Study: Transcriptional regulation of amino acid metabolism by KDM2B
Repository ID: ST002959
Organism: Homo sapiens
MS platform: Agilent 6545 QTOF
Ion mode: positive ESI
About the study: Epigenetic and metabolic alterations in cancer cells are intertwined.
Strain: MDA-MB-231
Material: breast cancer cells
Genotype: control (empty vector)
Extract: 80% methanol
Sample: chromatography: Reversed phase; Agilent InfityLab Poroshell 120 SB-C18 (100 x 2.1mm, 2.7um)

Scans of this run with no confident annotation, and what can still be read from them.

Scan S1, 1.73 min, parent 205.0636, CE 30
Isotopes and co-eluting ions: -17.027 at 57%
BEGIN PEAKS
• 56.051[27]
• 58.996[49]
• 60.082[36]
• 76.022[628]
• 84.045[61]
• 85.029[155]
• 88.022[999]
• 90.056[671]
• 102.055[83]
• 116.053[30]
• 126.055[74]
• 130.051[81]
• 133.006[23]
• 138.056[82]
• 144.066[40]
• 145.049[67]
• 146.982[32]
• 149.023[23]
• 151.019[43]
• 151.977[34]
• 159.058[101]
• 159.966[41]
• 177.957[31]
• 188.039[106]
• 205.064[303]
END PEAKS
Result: Likely 2-(1,3-thiazolidine-4-carbonylamino)propanoic acid, CC(NC(=O)C1CSCN1)C(=O)O or a close isomer (C7H12N2O3S, [M+H]+). Class: Carboxylic acids and derivatives.
Assigned peaks: 205.064 = C7H13N2O3S+ precursor | 188.039 = C7H10NO3S+ (NH3 lost) | 159.058 = C6H11N2OS+ (CH2O2 lost) | 151.019 = C3H7N2O3S+ (C4H6 lost) | 144.066 = C6H10NO3+ (CH3NS lost) | 138.056 = C7H8NO2+ (H5NOS lost) | 130.051 = C5H8NO3+ (C2H5NS lost) | 126.055 = C6H8NO2+ (CH5NOS lost) | 102.055 = C4H8NO2+ | 90.056 = C3H8NO2+ | 88.022 = C3H6NS+ | 85.029 = C4H5O2+ | 84.045 = C4H6NO+ | 76.022 = C2H6NS+ | 58.996 = C2H3S+
Structure candidates for C7H12N2O3S [M+H]+, most likely first: 2-(1,3-thiazolidine-4-carbonylamino)propanoic acid, CC(NC(=O)C1CSCN1)C(=O)O (0.74) | something else (0.26)

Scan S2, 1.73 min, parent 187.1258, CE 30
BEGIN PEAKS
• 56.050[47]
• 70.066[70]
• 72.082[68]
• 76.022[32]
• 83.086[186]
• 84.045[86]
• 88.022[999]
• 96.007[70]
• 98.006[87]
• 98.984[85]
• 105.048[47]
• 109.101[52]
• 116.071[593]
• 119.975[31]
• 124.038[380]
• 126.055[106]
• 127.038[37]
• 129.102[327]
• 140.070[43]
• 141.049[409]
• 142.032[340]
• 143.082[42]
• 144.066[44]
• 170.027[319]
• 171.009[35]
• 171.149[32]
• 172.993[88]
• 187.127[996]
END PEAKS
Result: Best ion formula, uncertain: C9H19N2S+. This scan alone may not settle the call. Much of the strong signal is not assigned to this ion.

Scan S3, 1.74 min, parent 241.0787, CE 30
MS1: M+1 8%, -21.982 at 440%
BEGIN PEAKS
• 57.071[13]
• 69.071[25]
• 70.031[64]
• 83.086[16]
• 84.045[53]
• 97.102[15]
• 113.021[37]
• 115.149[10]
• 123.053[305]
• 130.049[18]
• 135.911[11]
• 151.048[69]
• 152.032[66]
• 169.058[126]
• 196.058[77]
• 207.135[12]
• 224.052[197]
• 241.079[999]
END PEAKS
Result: Tentatively N-lactoylglutamine, CC(O)C(=O)NC(CCC(N)=O)C(=O)O (C8H14N2O5, [M+Na]+). Class: Carboxylic acids and derivatives.
Assigned peaks: 241.079 = C8H14N2NaO5+ precursor | 196.058 = C7H11NNaO4+ (CH3NO lost) | 152.032 = C5H7NNaO3+ (C3H7NO2 lost) | 151.048 = C5H8N2NaO2+ (C3H6O3 lost) | 130.049 = C5H8NO3+ | 123.053 = C4H8N2NaO+ | 113.021 = C3H6NaO3+ | 97.102 = C7H13+ | 84.045 = C4H6NO+ | 83.086 = C6H11+ | 69.071 = C5H9+ | 57.071 = C4H9+
Structure candidates for C8H14N2O5 [M+Na]+, most likely first: N-lactoylglutamine, CC(O)C(=O)NC(CCC(N)=O)C(=O)O (0.66) | something else (0.34)

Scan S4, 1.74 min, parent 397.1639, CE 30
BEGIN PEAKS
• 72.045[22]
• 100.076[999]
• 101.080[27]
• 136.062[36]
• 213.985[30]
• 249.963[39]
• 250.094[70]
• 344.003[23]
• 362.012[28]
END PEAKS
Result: Likely CC(=O)NCCC[S+](C)CC1OC(n2cnc3c(N)ncnc32)C(O)C1O (C16H25N6O4S, [M]+). Class: 5'-deoxyribonucleosides.
Assigned peaks: 250.094 = C10H12N5O3+ (*CC1OC(n2cnc3c(N)ncnc32)C(O)C1O) | 100.076 = C5H10NO+ (*CCCNC(C)=O)
Structure candidates for C16H25N6O4S [M]+, most likely first: CC(=O)NCCC[S+](C)CC1OC(n2cnc3c(N)ncnc32)C(O)C1O (0.75) | something else (0.25)

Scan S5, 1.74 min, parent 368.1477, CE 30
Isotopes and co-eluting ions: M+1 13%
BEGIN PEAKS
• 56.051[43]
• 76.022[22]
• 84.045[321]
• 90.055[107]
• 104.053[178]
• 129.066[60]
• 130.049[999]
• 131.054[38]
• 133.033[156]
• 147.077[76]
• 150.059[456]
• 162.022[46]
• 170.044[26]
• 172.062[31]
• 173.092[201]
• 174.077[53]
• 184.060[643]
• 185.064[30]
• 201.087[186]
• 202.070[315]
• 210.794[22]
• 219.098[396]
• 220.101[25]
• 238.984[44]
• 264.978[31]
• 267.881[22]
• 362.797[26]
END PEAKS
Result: Low-mass fragments fit 174.077 C7H12NO4+, 147.077 C5H11N2O3+, 129.066 C5H9N2O2+, 90.055 C3H8NO2+.

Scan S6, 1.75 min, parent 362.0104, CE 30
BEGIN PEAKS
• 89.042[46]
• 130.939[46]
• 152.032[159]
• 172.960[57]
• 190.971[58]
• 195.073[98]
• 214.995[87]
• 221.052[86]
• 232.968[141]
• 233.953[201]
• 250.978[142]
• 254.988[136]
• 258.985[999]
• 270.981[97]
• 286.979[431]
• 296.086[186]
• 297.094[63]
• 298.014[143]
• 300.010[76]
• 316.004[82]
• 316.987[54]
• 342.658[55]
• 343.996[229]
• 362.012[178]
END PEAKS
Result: Losses from the precursor: C2H5NO2 to 286.979, C5H7NO3 to 232.968.

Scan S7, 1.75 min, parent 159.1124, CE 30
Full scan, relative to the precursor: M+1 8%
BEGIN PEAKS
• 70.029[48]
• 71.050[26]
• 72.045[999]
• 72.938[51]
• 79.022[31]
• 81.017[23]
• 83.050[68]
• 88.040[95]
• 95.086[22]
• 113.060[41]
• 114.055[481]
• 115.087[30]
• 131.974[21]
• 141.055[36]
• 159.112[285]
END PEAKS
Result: Tentatively N,N-dimethylmorpholine-4-carboxamide, CN(C)C(=O)N1CCOCC1 or a related isomer (C7H14N2O2, [M+H]+).
Assigned peaks: 159.112 = C7H15N2O2+ precursor | 114.055 = C5H8NO2+ (C2H7N lost) | 113.060 = C6H9O2+ (CH6N2 lost) | 88.040 = C3H6NO2+ (C4H9N lost) | 83.050 = C5H7O+ (C2H8N2O lost) | 72.045 = C3H6NO+ (C4H9NO lost) | 70.029 = C3H4NO+ (C4H11NO lost)
Structure candidates for C7H14N2O2 [M+H]+, most likely first: N,N-dimethylmorpholine-4-carboxamide, CN(C)C(=O)N1CCOCC1 (0.39) | something else (0.61)

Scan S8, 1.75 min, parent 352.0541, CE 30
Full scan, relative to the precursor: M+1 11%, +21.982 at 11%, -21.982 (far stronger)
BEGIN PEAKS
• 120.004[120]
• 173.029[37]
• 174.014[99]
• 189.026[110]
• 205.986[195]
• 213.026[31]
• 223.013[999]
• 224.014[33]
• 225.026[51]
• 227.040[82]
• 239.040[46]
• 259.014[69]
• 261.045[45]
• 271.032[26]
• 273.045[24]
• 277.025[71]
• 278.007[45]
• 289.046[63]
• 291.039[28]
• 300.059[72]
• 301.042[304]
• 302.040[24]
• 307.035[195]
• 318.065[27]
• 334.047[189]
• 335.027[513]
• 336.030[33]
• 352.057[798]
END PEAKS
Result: Losses from the precursor: H2O to 334.047, CH3NO to 307.035, C5H7NO3 to 223.013.

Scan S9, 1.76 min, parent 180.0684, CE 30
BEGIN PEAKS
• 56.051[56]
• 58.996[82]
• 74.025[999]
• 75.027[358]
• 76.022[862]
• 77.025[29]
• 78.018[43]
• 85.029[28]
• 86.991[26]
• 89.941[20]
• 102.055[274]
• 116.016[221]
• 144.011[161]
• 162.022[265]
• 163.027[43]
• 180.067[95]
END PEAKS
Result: C6H14NO3S+; most likely C6H13NO3S as [M+H]+. No structure assigned. Class: Carboxylic acids and derivatives.
Assigned peaks: 116.016 = C4H6NOS+ (C2H8O2 lost) | 102.055 = C4H8NO2+ (C2H6OS lost) | 78.018 = CH4NO3+ | 76.022 = C2H6NS+ | 74.025 = C2H4NO2+ | 58.996 = C2H3S+ | 56.051 = C3H6N+

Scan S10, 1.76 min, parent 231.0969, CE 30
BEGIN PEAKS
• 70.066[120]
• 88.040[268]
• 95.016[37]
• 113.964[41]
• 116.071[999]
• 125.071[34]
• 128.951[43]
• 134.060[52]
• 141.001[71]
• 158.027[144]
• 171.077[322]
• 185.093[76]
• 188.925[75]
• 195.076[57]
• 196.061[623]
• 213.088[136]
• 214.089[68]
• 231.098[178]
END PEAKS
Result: Likely Aspartyl-proline, NC(CC(=O)O)C(=O)N1CCCC1C(=O)O or a close isomer (C9H14N2O5, [M+H]+). Class: Carboxylic acids and derivatives.
Assigned peaks: 231.098 = C9H15N2O5+ precursor | 213.088 = C9H13N2O4+ (H2O lost) | 196.061 = C9H10NO4+ (H2O + NH3 lost) | 185.093 = C8H13N2O3+ (CH2O2 lost) | 171.077 = C7H11N2O3+ (C2H4O2 lost) | 134.060 = C8H8NO+ (CH7NO4 lost) | 116.071 = C5H10NO2+ | 88.040 = C3H6NO2+ | 70.066 = C4H8N+
Structure candidates for C9H14N2O5 [M+H]+, most likely first: Aspartyl-proline, NC(CC(=O)O)C(=O)N1CCCC1C(=O)O (0.70) | something else (0.30)

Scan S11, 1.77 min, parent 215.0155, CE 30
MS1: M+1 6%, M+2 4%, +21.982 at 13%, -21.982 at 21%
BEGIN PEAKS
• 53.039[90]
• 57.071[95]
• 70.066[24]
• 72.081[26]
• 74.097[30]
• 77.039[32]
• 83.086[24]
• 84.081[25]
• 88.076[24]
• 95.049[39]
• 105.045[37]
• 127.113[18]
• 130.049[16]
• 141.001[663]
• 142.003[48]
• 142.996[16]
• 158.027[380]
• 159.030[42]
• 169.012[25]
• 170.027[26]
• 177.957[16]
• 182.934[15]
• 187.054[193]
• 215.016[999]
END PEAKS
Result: Best ion formula, uncertain: C6H8NaO7+.

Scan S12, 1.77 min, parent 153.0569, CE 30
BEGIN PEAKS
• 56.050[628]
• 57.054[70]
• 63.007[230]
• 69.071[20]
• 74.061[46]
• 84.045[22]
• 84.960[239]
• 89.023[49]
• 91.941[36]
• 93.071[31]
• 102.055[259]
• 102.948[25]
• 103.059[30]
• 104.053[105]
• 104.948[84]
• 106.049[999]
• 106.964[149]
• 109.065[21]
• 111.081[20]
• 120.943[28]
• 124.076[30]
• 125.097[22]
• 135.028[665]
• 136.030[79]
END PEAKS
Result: No confident match or formula.

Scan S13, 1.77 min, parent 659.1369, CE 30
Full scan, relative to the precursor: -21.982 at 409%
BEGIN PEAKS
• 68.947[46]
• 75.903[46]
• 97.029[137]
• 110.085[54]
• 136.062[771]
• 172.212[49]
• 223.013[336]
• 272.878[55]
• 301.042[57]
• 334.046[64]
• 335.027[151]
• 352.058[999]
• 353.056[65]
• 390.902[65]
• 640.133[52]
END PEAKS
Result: Low-mass fragments fit 136.062 C5H6N5+, 97.029 C5H5O2+.

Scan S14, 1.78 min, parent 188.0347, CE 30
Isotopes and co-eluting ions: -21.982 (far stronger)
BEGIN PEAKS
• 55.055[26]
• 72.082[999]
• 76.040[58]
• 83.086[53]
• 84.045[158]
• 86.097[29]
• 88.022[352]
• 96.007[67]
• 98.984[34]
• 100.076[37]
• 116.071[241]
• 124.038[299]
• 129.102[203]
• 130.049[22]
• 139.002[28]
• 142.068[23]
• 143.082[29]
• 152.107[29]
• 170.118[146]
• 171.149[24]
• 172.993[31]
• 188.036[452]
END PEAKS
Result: Tentatively Methionine sulfoxide, C[S+]([O-])CCC(N)C(=O)O (C5H11NO3S, [M+Na]+).
Assigned peaks: 188.036 = C5H11NNaO3S+ precursor | 124.038 = C4H7NNaO2+ (CH4OS lost) | 116.071 = C5H10NO2+ (HNaOS lost) | 96.007 = C2H3NNaO2+ (C3H8OS lost) | 88.022 = C3H6NS+ | 84.045 = C4H6NO+ | 76.040 = C2H6NO2+ | 72.082 = C4H10N+
Structure candidates for C5H11NO3S [M+Na]+, most likely first: Methionine sulfoxide, C[S+]([O-])CCC(N)C(=O)O (0.64) | something else (0.36)

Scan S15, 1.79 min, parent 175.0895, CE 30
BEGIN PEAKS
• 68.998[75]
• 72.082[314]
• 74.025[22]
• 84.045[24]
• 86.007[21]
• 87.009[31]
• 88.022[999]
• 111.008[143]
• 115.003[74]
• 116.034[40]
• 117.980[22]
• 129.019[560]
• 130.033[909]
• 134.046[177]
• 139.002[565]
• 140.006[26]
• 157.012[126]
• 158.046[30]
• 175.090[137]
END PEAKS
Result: Tentatively N,N-dimethylmorpholine-4-carbothioamide, CN(C)C(=S)N1CCOCC1 (C7H14N2OS, [M+H]+). This scan alone may not settle the call.
Assigned peaks: 175.090 = C7H15N2OS+ precursor | 130.033 = C5H8NOS+ (C2H7N lost) | 88.022 = C3H6NS+ (C4H9NO lost) | 72.082 = C4H10N+
Structure candidates for C7H14N2OS [M+H]+, most likely first: N,N-dimethylmorpholine-4-carbothioamide, CN(C)C(=S)N1CCOCC1 (0.55) | something else (0.45)
